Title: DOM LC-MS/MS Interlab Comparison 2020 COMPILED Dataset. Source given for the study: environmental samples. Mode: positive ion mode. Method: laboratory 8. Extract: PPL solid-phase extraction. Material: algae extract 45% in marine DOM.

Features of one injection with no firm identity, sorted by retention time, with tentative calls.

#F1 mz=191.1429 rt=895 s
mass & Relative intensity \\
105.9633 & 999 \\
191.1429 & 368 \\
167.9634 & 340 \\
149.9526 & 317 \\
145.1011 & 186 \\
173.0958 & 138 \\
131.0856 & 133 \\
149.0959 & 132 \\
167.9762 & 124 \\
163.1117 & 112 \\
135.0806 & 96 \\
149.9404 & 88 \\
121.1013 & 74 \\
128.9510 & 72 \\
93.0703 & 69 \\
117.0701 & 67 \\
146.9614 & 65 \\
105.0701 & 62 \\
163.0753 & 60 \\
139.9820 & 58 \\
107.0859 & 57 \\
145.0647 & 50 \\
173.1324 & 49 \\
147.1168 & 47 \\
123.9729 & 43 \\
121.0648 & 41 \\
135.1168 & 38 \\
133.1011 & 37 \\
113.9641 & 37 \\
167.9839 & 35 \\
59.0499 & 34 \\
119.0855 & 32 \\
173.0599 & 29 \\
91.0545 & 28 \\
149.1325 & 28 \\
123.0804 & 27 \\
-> Tentative composition C13H19O+. This spectrum alone may not be enough to confirm it. Some main peaks are unassigned, so the spectrum may be mixed.

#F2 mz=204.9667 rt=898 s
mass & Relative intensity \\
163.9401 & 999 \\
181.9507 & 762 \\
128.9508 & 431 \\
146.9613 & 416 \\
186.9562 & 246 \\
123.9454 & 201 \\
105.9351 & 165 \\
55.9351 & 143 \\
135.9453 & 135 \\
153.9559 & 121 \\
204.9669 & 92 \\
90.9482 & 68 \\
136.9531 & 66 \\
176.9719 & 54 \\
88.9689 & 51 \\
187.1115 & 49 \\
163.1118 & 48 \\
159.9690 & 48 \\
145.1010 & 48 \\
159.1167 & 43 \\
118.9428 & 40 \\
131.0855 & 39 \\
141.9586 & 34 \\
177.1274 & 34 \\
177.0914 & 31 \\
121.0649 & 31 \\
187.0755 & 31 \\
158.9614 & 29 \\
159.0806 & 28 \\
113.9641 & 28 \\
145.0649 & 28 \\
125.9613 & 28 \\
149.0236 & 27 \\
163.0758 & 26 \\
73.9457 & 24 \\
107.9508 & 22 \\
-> Likely inorganic or metal-containing ion.

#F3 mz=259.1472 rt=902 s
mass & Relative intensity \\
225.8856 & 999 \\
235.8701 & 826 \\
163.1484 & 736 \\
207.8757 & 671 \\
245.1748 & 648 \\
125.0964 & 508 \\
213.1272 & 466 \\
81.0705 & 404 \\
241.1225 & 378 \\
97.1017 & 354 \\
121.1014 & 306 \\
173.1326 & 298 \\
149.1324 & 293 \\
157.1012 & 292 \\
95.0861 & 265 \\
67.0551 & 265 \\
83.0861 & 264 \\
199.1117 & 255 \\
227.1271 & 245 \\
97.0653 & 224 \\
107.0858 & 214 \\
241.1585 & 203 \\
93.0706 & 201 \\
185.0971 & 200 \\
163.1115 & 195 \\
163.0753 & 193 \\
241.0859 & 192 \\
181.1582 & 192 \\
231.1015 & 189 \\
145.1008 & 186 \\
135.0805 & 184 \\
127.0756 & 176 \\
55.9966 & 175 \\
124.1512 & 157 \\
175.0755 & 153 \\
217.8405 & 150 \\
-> Low-mass fragments fit 163.1484 C12H19+, 157.1012 C12H13+, 149.1324 C11H17+, 127.0756 C7H11O2+, 125.0964 C8H13O+, 121.1014 C9H13+, 107.0858 C8H11+, 97.1017 C7H13+, 97.0653 C6H9O+, 95.0861 C7H11+, 83.0861 C6H11+, 81.0705 C6H9+.

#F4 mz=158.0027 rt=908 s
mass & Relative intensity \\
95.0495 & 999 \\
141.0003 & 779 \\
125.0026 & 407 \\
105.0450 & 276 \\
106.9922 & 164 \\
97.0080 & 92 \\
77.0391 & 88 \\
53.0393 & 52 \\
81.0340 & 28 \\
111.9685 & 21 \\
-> Low-mass fragments fit 77.0391 C6H5+.

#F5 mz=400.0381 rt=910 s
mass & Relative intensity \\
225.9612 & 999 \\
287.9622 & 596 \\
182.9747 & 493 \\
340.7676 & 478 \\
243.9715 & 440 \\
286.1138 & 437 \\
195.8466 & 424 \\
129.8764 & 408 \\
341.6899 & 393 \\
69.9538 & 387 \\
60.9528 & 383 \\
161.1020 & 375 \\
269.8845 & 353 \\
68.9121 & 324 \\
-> Likely inorganic or metal-containing ion.

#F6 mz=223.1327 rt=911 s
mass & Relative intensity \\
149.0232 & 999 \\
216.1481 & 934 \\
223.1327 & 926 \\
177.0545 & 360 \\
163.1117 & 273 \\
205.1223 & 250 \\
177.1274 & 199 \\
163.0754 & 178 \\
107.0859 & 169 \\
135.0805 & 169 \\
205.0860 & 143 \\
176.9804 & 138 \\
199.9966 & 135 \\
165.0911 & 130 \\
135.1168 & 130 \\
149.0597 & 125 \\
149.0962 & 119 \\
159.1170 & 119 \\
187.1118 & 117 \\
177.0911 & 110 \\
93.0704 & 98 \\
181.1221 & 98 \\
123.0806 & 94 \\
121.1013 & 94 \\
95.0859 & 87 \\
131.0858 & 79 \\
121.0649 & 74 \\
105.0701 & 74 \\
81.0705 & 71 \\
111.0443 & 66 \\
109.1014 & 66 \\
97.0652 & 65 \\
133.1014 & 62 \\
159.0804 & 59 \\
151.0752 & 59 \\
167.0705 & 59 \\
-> Composition C13H19O3+; not identified further.

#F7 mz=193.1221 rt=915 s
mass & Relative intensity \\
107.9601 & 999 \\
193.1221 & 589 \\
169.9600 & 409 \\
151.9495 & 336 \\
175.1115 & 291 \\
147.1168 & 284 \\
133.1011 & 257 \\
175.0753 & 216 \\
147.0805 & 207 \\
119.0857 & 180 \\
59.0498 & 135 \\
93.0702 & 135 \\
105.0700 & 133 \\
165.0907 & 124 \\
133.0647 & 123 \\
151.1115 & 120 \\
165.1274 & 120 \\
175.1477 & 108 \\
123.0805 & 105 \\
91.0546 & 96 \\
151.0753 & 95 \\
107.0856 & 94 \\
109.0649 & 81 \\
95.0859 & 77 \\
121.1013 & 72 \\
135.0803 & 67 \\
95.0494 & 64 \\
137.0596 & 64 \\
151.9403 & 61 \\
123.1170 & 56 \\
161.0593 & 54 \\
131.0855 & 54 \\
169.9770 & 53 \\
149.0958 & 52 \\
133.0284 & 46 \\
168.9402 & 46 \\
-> Composition C12H17O2+; not identified further.
Fragment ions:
193.1221 C12H17O2+ precursor
175.1115 C12H15O+ (H2O lost)
165.1274 C11H17O+ (CO lost)
165.0907 C10H13O2+ (C2H4 lost)
151.1115 C10H15O+ (C2H2O lost)
151.0753 C9H11O2+ (C3H6 lost)
149.0958 C10H13O+ (C2H4O lost)
147.1168 C11H15+ (CH2O2 lost)
147.0805 C10H11O+ (C2H6O lost)
137.0596 C8H9O2+ (C4H8 lost)
135.0803 C9H11O+ (C3H6O lost)
133.1011 C10H13+ (C2H4O2 lost)
133.0647 C9H9O+ (C3H8O lost)
131.0855 C10H11+ (C2H6O2 lost)
123.1170 C9H15+ (C3H2O2 lost)
123.0805 C8H11O+ (C4H6O lost)
121.1013 C9H13+ (C3H4O2 lost)
119.0857 C9H11+ (C3H6O2 lost)
109.0649 C7H9O+ (C5H8O lost)
107.0856 C8H11+ (C4H6O2 lost)
105.0700 C8H9+ (C4H8O2 lost)
95.0859 C7H11+ (C5H6O2 lost)
95.0494 C6H7O+ (C6H10O lost)
93.0702 C7H9+
91.0546 C7H7+
59.0498 C3H7O+

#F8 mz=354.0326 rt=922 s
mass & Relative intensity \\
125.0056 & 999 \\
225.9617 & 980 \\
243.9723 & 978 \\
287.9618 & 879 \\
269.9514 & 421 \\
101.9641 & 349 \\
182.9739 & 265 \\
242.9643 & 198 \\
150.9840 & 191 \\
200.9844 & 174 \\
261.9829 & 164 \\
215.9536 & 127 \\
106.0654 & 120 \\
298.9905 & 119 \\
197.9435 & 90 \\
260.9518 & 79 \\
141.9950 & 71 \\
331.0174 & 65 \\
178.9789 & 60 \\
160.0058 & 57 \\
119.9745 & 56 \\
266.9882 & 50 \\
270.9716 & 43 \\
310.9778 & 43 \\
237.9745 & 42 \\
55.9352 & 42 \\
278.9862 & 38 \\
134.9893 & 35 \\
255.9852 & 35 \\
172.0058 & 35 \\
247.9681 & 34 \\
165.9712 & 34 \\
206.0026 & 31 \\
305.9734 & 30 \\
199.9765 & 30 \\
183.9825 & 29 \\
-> Likely inorganic or metal-containing ion.

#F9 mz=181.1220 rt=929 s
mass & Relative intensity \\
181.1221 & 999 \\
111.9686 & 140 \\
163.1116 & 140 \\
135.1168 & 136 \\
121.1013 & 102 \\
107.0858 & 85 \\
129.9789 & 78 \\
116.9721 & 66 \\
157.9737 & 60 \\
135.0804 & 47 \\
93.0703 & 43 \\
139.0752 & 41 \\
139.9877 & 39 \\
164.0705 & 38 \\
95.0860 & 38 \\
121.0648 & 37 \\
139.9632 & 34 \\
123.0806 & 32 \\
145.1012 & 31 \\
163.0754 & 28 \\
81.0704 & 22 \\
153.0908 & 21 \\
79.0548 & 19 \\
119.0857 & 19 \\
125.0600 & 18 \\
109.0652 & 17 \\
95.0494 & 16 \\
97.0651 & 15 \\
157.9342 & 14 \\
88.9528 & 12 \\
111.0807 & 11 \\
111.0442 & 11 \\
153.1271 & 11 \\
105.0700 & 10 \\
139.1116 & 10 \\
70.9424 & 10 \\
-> Composition C11H17O2+; not identified further.
Possible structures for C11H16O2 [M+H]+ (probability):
Dihydroactinidiolide, CC1(C)CCCC2(C)OC(=O)C=C12 (0.35)
something else (0.65)
Fragment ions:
181.1221 C11H17O2+ precursor
163.1116 C11H15O+ (H2O lost)
153.1271 C10H17O+ (CO lost)
153.0908 C9H13O2+ (C2H4 lost)
145.1012 C11H13+ (2 H2O lost)
139.1116 C9H15O+ (C2H2O lost)
139.0752 C8H11O2+ (C3H6 lost)
135.1168 C10H15+ (CH2O2 lost)
135.0804 C9H11O+ (C2H6O lost)
125.0600 C7H9O2+ (C4H8 lost)
123.0806 C8H11O+ (C3H6O lost)
121.1013 C9H13+ (C2H4O2 lost)
121.0648 C8H9O+ (C3H8O lost)
119.0857 C9H11+ (C2H6O2 lost)
111.0807 C7H11O+ (C4H6O lost)
111.0442 C6H7O2+ (C5H10 lost)
109.0652 C7H9O+ (C4H8O lost)
107.0858 C8H11+ (C3H6O2 lost)
105.0700 C8H9+ (C3H8O2 lost)
97.0651 C6H9O+ (C5H8O lost)
95.0860 C7H11+ (C4H6O2 lost)
95.0494 C6H7O+ (C5H10O lost)
93.0703 C7H9+ (C4H8O2 lost)
81.0704 C6H9+
79.0548 C6H7+

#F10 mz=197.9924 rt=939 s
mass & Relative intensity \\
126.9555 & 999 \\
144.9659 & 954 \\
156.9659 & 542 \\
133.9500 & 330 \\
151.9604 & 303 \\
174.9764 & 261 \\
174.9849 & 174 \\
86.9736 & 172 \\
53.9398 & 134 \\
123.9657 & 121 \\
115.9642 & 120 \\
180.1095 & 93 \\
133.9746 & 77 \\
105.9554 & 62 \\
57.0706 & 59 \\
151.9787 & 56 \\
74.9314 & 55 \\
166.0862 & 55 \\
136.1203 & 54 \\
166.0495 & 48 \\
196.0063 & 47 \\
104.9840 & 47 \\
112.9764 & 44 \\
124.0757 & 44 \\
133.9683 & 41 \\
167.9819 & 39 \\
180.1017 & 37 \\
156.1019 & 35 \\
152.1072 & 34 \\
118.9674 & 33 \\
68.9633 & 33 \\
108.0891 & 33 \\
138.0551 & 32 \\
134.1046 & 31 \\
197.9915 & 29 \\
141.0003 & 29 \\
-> Likely inorganic or metal-containing ion.

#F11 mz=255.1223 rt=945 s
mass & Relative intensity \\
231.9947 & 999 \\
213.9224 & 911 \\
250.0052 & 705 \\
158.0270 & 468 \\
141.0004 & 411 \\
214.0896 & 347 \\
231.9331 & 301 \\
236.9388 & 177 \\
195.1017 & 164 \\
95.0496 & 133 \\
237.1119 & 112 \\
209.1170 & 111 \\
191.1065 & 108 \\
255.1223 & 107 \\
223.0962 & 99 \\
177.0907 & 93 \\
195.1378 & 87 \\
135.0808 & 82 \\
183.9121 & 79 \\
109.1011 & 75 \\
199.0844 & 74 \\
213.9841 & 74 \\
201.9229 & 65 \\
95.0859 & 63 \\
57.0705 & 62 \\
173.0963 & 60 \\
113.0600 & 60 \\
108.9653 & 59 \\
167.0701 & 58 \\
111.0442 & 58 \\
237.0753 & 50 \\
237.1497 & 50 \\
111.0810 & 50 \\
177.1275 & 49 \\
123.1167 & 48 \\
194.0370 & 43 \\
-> Tentative composition C13H19O5+. This spectrum alone may not be enough to confirm it. Some main peaks are unassigned, so the spectrum may be mixed.

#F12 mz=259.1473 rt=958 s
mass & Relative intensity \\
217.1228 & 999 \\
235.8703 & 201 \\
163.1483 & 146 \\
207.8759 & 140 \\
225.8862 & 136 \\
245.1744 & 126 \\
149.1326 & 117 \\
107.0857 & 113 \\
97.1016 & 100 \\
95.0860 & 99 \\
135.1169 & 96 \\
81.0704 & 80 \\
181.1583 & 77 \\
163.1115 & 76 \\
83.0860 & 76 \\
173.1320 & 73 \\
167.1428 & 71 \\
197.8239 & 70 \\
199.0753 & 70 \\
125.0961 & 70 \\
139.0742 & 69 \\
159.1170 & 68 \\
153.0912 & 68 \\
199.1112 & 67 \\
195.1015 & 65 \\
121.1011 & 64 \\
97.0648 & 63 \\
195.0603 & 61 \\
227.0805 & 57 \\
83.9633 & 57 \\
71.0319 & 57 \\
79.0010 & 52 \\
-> Low-mass fragments fit 167.1428 C11H19O+, 163.1483 C12H19+, 159.1170 C12H15+, 153.0912 C9H13O2+, 149.1326 C11H17+, 135.1169 C10H15+, 125.0961 C8H13O+, 121.1011 C9H13+, 107.0857 C8H11+, 97.1016 C7H13+, 97.0648 C6H9O+, 95.0860 C7H11+, 83.0860 C6H11+, 81.0704 C6H9+.

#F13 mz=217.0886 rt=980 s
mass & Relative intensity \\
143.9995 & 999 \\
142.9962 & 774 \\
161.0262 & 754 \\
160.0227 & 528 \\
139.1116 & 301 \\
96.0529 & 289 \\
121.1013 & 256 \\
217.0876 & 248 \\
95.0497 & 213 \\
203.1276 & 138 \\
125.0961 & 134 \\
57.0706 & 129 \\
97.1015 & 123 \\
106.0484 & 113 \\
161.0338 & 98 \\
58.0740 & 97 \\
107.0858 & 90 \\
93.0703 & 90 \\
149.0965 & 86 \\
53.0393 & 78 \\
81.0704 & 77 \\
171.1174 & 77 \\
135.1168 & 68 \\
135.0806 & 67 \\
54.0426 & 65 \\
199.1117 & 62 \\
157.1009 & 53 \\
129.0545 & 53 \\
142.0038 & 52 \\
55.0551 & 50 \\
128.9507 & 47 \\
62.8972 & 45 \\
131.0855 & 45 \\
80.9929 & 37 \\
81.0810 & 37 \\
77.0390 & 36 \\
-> Neutral losses: C4H8 to 161.0262. Low-mass fragments fit 139.1116 C9H15O+, 135.1168 C10H15+, 129.0545 C6H9O3+, 125.0961 C8H13O+, 121.1013 C9H13+, 107.0858 C8H11+, 97.1015 C7H13+, 95.0497 C6H7O+, 93.0703 C7H9+, 81.0704 C6H9+.

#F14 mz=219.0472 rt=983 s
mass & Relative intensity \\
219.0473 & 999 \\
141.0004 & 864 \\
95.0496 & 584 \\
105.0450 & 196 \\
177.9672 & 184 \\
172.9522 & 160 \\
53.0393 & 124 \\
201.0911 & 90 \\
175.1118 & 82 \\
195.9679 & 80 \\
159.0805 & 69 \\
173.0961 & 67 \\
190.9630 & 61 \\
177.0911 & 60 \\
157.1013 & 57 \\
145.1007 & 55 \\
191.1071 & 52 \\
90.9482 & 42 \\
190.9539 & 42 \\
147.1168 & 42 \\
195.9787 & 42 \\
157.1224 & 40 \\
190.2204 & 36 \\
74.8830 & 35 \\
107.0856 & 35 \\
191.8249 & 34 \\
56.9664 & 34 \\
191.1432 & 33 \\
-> [M+H]+ of C12H10O2S; best candidate, uncertain: Diphenylsulfone, O=S(=O)(c1ccccc1)c1ccccc1. Class: Benzene and substituted derivatives.
Possible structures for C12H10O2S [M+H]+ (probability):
Diphenylsulfone, O=S(=O)(c1ccccc1)c1ccccc1 (0.66)
something else (0.34)
Fragment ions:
219.0473 C12H11O2S+ precursor
159.0805 C11H11O+ (COS lost)
141.0004 C6H5O2S+ (C6H6 lost)
95.0496 C6H7O+
53.0393 C4H5+

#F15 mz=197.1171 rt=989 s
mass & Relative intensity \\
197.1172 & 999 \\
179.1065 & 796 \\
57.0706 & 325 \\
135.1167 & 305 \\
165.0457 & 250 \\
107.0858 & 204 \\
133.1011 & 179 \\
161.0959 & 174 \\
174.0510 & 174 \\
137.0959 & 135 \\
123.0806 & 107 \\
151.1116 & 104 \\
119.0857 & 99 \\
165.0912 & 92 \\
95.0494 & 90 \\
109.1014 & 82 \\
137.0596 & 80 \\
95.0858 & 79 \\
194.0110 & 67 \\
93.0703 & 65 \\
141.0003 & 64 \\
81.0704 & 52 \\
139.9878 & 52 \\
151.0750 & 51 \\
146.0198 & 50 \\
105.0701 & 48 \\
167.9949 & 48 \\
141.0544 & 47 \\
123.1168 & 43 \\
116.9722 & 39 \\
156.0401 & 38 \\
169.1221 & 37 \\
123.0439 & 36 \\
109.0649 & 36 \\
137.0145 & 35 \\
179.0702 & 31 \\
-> [M+H]+ of C11H16O3, probably Loliolide, CC1(C)CC(O)CC2(C)OC(=O)C=C12. Class: Benzofurans.
Possible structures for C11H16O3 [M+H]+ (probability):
Loliolide, CC1(C)CC(O)CC2(C)OC(=O)C=C12 (0.80)
something else (0.20)
Fragment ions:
197.1172 C11H17O3+ precursor
179.1065 C11H15O2+ (H2O lost)
169.1221 C10H17O2+ (CO lost)
165.0912 C10H13O2+ (CH4O lost)
161.0959 C11H13O+ (2 H2O lost)
151.1116 C10H15O+ (CH2O2 lost)
151.0750 C9H11O2+ (C2H6O lost)
141.0544 C7H9O3+ (C4H8 lost)
137.0959 C9H13O+ (C2H4O2 lost)
137.0596 C8H9O2+ (C3H8O lost)
135.1167 C10H15+ (CH2O3 lost)
133.1011 C10H13+ (CH2O2 + H2O lost)
123.1168 C9H15+ (C2H2O3 lost)
123.0806 C8H11O+ (C3H6O2 lost)
123.0439 C7H7O2+ (C4H10O lost)
119.0857 C9H11+ (C2H6O3 lost)
109.1014 C8H13+ (C3H4O3 lost)
109.0649 C7H9O+ (C4H8O2 lost)
107.0858 C8H11+ (C3H6O3 lost)
105.0701 C8H9+ (C3H8O3 lost)
95.0858 C7H11+
95.0494 C6H7O+
93.0703 C7H9+
81.0704 C6H9+
57.0706 C4H9+

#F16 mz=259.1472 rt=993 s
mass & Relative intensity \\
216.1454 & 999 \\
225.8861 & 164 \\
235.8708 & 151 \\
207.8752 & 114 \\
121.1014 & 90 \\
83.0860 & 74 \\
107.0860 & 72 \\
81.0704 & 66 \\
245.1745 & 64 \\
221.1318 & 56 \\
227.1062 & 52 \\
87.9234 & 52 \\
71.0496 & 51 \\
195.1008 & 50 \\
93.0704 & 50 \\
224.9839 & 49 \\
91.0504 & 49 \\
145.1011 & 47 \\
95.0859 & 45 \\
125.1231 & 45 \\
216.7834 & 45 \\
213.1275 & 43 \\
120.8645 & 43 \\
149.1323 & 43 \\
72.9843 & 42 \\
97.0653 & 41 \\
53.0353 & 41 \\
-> Low-mass fragments fit 121.1014 C9H13+, 107.0860 C8H11+, 83.0860 C6H11+, 81.0704 C6H9+, 71.0496 C4H7O+.

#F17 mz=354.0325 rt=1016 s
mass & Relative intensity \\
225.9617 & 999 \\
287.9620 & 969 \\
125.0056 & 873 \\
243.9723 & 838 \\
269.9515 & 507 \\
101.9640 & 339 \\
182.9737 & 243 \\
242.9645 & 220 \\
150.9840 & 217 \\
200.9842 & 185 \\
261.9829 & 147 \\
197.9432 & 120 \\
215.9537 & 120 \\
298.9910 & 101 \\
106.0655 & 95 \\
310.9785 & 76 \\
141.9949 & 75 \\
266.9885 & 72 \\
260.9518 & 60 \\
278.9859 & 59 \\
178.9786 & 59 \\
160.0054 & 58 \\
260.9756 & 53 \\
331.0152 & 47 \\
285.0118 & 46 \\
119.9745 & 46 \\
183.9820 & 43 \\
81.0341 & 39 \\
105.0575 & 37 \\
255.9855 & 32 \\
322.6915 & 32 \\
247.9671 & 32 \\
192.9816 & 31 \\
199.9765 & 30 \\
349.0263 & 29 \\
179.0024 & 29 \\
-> Likely inorganic or metal-containing ion.
